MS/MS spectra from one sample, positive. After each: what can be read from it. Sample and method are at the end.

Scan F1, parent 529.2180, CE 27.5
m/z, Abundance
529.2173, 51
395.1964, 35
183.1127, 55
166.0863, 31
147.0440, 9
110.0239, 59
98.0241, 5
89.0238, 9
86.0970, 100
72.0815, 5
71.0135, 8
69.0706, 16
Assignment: Tentative formulas, best first: C27H33N2O9+ (87% of fragment height). Assuming C27H33N2O9+: main product ions: 395.1964 C23H27N2O4+, 183.1127 C9H15N2O2+, 166.0863 C9H12NO2+, 147.0440 C9H7O2+, 110.0239 C5H4NO2+, 98.0241 C4H4NO2+, 89.0238 C3H5O3+, 86.0970 C5H12N+, 72.0815 C4H10N+, 71.0135 C3H3O2+, 69.0706 C5H9+.

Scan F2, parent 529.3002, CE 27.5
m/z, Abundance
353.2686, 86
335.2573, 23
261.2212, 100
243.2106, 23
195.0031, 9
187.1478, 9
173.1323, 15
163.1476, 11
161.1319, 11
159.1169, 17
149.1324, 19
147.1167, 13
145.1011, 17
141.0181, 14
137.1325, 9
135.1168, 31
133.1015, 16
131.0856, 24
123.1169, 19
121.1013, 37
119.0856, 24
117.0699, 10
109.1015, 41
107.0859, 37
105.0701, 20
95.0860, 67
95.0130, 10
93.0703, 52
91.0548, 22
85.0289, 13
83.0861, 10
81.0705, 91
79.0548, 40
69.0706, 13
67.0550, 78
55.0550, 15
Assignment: C27H45O10+; most likely C27H44O10 as [M+H]+. No structure assigned. Likely class: Fatty Acyls. (p = 0.82).
Possible structures for C27H44O10 [M+H]+ (probability): CCC=CCC=CCC=CCCCCCCCC(=O)OCC(O)COC1OC(C(=O)O)C(O)C(O)C1O (in silico) 13%; not listed 87%
Fragment ions: 353.2686 = C21H37O4+; 335.2573 = C21H35O3+; 261.2212 = C18H29O+; 243.2106 = C18H27+; 187.1478 = C14H19+; 173.1323 = C13H17+; 163.1476 = C12H19+; 161.1319 = C12H17+; 159.1169 = C12H15+; 149.1324 = C11H17+; 147.1167 = C11H15+; 145.1011 = C11H13+; 141.0181 = C6H5O4+; 137.1325 = C10H17+; 135.1168 = C10H15+; 133.1015 = C10H13+; 131.0856 = C10H11+; 123.1169 = C9H15+; 121.1013 = C9H13+; 119.0856 = C9H11+; 117.0699 = C9H9+; 109.1015 = C8H13+; 107.0859 = C8H11+; 105.0701 = C8H9+; 95.0860 = C7H11+; 95.0130 = C5H3O2+; 93.0703 = C7H9+; 91.0548 = C7H7+; 85.0289 = C4H5O2+; 83.0861 = C6H11+; 81.0705 = C6H9+; 79.0548 = C6H7+; 69.0706 = C5H9+; 67.0550 = C5H7+; 55.0550 = C4H7+

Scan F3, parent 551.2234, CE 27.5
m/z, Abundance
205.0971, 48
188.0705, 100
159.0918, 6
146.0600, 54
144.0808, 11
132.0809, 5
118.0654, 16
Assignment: Tentative formulas, best first: C26H35N2O11+ (97% of fragment height). Assuming C26H35N2O11+: assigned ions: 205.0971 C11H13N2O2+, 188.0705 C11H10NO2+, 159.0918 C10H11N2+, 146.0600 C9H8NO+, 144.0808 C10H10N+, 132.0809 C9H10N+, 118.0654 C8H8N+.

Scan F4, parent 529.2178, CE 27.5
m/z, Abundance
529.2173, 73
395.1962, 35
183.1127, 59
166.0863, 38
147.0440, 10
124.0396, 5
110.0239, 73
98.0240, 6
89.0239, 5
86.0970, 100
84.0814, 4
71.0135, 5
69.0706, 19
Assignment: Tentative formulas, best first: C27H33N2O9+ (88% of fragment height). Assuming C27H33N2O9+: fragments: 395.1962 C23H27N2O4+, 183.1127 C9H15N2O2+, 166.0863 C9H12NO2+, 147.0440 C9H7O2+, 124.0396 C6H6NO2+, 110.0239 C5H4NO2+, 98.0240 C4H4NO2+, 89.0239 C3H5O3+, 86.0970 C5H12N+, 84.0814 C5H10N+, 71.0135 C3H3O2+, 69.0706 C5H9+.

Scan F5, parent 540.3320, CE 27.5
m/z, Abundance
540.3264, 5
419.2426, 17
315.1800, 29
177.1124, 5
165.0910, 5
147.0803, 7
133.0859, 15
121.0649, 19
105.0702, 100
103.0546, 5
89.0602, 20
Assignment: Low-mass fragments fit 133.0859 C6H13O3+, 121.0649 C8H9O+, 105.0702 C8H9+, 89.0602 C4H9O2+. Possible markers: 133.0859 (polyethylene glycol unit), 89.0602 (polyethylene glycol unit).

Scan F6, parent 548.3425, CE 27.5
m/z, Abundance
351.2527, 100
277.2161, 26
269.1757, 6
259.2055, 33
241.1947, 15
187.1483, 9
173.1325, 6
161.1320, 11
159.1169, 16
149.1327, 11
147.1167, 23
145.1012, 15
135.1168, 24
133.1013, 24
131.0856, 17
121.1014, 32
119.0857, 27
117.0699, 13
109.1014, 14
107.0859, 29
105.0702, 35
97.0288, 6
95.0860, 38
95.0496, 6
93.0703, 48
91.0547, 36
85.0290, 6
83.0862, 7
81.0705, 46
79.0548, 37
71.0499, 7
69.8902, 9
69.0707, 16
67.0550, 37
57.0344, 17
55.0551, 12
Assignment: A weak lead: MGMG 18:3;O, C27H46O10, [M+NH4]+. (p = 0.55).
Fragment ions: 351.2527 = C21H35O4+; 277.2161 = C18H29O2+; 269.1757 = C15H25O4+; 259.2055 = C18H27O+; 241.1947 = C18H25+; 187.1483 = C14H19+; 173.1325 = C13H17+; 161.1320 = C12H17+; 159.1169 = C12H15+; 149.1327 = C11H17+; 147.1167 = C11H15+; 145.1012 = C11H13+; 135.1168 = C10H15+; 133.1013 = C10H13+; 131.0856 = C10H11+; 121.1014 = C9H13+; 119.0857 = C9H11+; 117.0699 = C9H9+; 109.1014 = C8H13+; 107.0859 = C8H11+; 105.0702 = C8H9+; 97.0288 = C5H5O2+; 95.0860 = C7H11+; 95.0496 = C6H7O+; 93.0703 = C7H9+; 91.0547 = C7H7+; 85.0290 = C4H5O2+; 83.0862 = C6H11+; 81.0705 = C6H9+; 79.0548 = C6H7+; 71.0499 = C4H7O+; 69.0707 = C5H9+; 67.0550 = C5H7+; 57.0344 = C3H5O+; 55.0551 = C4H7+

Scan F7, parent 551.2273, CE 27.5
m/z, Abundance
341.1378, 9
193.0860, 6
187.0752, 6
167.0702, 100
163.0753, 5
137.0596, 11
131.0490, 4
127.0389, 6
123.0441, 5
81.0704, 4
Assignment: Tentative formulas, best first: C31H35O9+ (93% of fragment height). Assuming C31H35O9+: fragments: 341.1378 C20H21O5+, 193.0860 C11H13O3+, 187.0752 C12H11O2+, 167.0702 C9H11O3+, 163.0753 C10H11O2+, 137.0596 C8H9O2+, 131.0490 C9H7O+, 127.0389 C6H7O3+, 123.0441 C7H7O2+, 81.0704 C6H9+.

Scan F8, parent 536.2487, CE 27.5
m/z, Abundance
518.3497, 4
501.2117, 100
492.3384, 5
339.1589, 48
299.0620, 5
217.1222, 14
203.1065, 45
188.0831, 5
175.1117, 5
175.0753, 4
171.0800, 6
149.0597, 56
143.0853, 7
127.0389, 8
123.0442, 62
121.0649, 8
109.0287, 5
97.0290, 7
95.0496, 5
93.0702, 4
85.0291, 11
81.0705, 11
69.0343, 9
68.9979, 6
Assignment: C27H38NO10+; most likely C27H34O10 as [M+NH4]+. No structure assigned. (p = 0.72).
Fragment ions: 501.2117 = C27H33O9+ (H2O + NH3 lost); 339.1589 = C21H23O4+; 217.1222 = C14H17O2+; 203.1065 = C13H15O2+; 175.1117 = C12H15O+; 175.0753 = C11H11O2+; 171.0800 = C12H11O+; 149.0597 = C9H9O2+; 143.0853 = C11H11+; 127.0389 = C6H7O3+; 123.0442 = C7H7O2+; 121.0649 = C8H9O+; 109.0287 = C6H5O2+; 97.0290 = C5H5O2+; 95.0496 = C6H7O+; 93.0702 = C7H9+; 85.0291 = C4H5O2+; 81.0705 = C6H9+; 69.0343 = C4H5O+; 68.9979 = C3HO2+

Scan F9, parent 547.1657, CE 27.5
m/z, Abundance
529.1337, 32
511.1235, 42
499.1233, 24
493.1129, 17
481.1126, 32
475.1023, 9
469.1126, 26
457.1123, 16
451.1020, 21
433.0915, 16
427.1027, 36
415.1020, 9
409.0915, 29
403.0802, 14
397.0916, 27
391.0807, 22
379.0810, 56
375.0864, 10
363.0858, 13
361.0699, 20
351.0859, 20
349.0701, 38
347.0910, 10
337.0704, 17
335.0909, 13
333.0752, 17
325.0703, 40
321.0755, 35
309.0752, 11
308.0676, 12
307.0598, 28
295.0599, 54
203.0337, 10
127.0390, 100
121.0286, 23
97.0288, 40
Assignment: Low-mass fragments fit 127.0390 C6H7O3+, 97.0288 C5H5O2+.

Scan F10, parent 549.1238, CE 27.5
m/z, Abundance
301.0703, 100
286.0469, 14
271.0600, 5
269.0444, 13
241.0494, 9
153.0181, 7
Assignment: Tentatively COc1ccc(-c2coc3cc(OC4OC(COC(=O)CC(=O)O)C(O)C(O)C4O)cc(O)c3c2=O)cc1O or a related isomer (C25H24O14, [M+H]+). Likely class: Isoflavonoids. (p = 0.52).
Fragment ions: 301.0703 = C16H13O6+; 286.0469 = C15H10O6+•; 271.0600 = C15H11O5+; 269.0444 = C15H9O5+; 241.0494 = C14H9O4+; 153.0181 = C7H5O4+

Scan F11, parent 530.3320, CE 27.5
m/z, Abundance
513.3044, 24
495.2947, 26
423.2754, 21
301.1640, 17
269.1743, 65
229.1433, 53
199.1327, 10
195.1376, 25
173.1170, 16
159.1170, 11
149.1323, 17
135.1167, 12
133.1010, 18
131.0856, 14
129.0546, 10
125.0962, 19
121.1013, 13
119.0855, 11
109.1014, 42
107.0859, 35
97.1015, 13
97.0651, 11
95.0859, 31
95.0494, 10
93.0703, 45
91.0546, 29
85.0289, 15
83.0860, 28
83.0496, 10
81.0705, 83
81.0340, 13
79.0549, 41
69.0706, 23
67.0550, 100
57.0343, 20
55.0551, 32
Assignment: C27H48NO9+; most likely C27H44O9 as [M+NH4]+. No structure assigned. (p = 0.81).
Fragment ions: 513.3044 = C27H45O9+ (NH3 lost); 495.2947 = C27H43O8+ (H2O + NH3 lost); 423.2754 = C24H39O6+; 301.1640 = C15H25O6+; 269.1743 = C15H25O4+; 229.1433 = C12H21O4+; 199.1327 = C11H19O3+; 195.1376 = C12H19O2+; 173.1170 = C9H17O3+; 159.1170 = C12H15+; 149.1323 = C11H17+; 135.1167 = C10H15+; 133.1010 = C10H13+; 131.0856 = C10H11+; 129.0546 = C6H9O3+; 125.0962 = C8H13O+; 121.1013 = C9H13+; 119.0855 = C9H11+; 109.1014 = C8H13+; 107.0859 = C8H11+; 97.1015 = C7H13+; 97.0651 = C6H9O+; 95.0859 = C7H11+; 95.0494 = C6H7O+; 93.0703 = C7H9+; 91.0546 = C7H7+; 85.0289 = C4H5O2+; 83.0860 = C6H11+; 83.0496 = C5H7O+; 81.0705 = C6H9+; 81.0340 = C5H5O+; 79.0549 = C6H7+; 69.0706 = C5H9+; 67.0550 = C5H7+; 57.0343 = C3H5O+; 55.0551 = C4H7+

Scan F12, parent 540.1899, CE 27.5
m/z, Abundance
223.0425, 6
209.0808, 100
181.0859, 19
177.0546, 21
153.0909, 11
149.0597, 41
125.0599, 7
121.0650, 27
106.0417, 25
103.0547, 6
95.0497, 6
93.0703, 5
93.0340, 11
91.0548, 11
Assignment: Ion formula probably C26H30N5O6S+. The call may need more than this one scan. (p = 0.66).
Fragment ions: 223.0425 = C11H11O3S+; 209.0808 = C11H13O4+; 181.0859 = C10H13O3+; 177.0546 = C10H9O3+; 153.0909 = C9H13O2+; 149.0597 = C9H9O2+; 125.0599 = C7H9O2+; 121.0650 = C8H9O+; 106.0417 = C7H6O+•; 103.0547 = C8H7+; 95.0497 = C6H7O+; 93.0703 = C7H9+; 93.0340 = C6H5O+; 91.0548 = C7H7+

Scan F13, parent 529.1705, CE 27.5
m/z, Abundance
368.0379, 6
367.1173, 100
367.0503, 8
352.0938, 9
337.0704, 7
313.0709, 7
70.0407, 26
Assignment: C27H29O11+; most likely C27H28O11 as [M+H]+. No structure assigned. (p = 0.87).
Fragment ions: 367.1173 = C21H19O6+; 337.0704 = C19H13O6+; 313.0709 = C17H13O6+

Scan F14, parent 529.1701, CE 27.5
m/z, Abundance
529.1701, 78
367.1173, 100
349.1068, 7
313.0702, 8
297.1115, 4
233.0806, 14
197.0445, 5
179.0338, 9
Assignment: C27H29O11+; most likely C27H28O11 as [M+H]+. No structure assigned. (p = 0.87).
Fragment ions: 529.1701 = C27H29O11+ (precursor); 367.1173 = C21H19O6+; 349.1068 = C21H17O5+; 313.0702 = C17H13O6+; 297.1115 = C18H17O4+; 233.0806 = C13H13O4+; 197.0445 = C9H9O5+; 179.0338 = C9H7O4+

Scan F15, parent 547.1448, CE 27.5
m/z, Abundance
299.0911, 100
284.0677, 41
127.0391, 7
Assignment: Tentatively 6''-O-Malonylwistin, COc1ccc(-c2coc3cc(OC4OC(COC(=O)CC(=O)O)C(O)C(O)C4O)c(OC)cc3c2=O)cc1 or a related isomer (C26H26O13, [M+H]+). (p = 0.60).
Possible structures for C26H26O13 [M+H]+ (probability): 6''-O-Malonylwistin, COc1ccc(-c2coc3cc(OC4OC(COC(=O)CC(=O)O)C(O)C(O)C4O)c(OC)cc3c2=O)cc1 60%; not listed 40%
Fragment ions: 299.0911 = C17H15O5+; 284.0677 = C16H12O5+•; 127.0391 = C6H7O3+

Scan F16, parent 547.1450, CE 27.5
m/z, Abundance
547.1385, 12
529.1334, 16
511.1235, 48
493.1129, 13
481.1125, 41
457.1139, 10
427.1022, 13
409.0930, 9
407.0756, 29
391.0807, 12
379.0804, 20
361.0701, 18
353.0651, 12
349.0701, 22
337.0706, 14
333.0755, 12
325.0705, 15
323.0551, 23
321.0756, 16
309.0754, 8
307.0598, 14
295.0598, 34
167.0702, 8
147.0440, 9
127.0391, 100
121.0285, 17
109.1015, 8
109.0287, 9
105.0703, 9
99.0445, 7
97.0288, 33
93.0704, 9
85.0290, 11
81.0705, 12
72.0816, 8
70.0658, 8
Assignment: Composition C26H27O13+; not identified further. (p = 1.00).
Possible structures for C26H28O14 [M+H-H2O]+ (probability): Schaftoside, O=c1cc(-c2ccc(O)cc2)oc2c(C3OCC(O)C(O)C3O)c(O)c(C3OC(CO)C(O)C(O)C3O)c(O)c12 30%; Isoschaftoside, O=c1cc(-c2ccc(O)cc2)oc2c(C3OC(CO)C(O)C(O)C3O)c(O)c(C3OCC(O)C(O)C3O)c(O)c12 12%; not listed 58%
Fragment ions: 547.1385 = C26H27O13+ (precursor); 529.1334 = C26H25O12+ (H2O lost); 511.1235 = C26H23O11+ (2 H2O lost); 493.1129 = C26H21O10+ (3 H2O lost); 481.1125 = C25H21O10+ (CH6O3 lost); 457.1139 = C23H21O10+ (C3H6O3 lost); 427.1022 = C22H19O9+; 409.0930 = C22H17O8+; 379.0804 = C21H15O7+; 353.0651 = C19H13O7+; 349.0701 = C20H13O6+; 337.0706 = C19H13O6+; 333.0755 = C20H13O5+; 325.0705 = C18H13O6+; 323.0551 = C18H11O6+; 321.0756 = C19H13O5+; 309.0754 = C18H13O5+; 307.0598 = C18H11O5+; 295.0598 = C17H11O5+; 167.0702 = C9H11O3+; 147.0440 = C9H7O2+; 127.0391 = C6H7O3+; 121.0285 = C7H5O2+; 109.1015 = C8H13+; 109.0287 = C6H5O2+; 105.0703 = C8H9+; 99.0445 = C5H7O2+; 97.0288 = C5H5O2+; 93.0704 = C7H9+; 85.0290 = C4H5O2+; 81.0705 = C6H9+

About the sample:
Species named by the depositors: Ormosia hosiei
MS platform: Q Exactive
Dataset: Reference metabolome of Ormosia hosiei, several tissues, redundant spectra removed
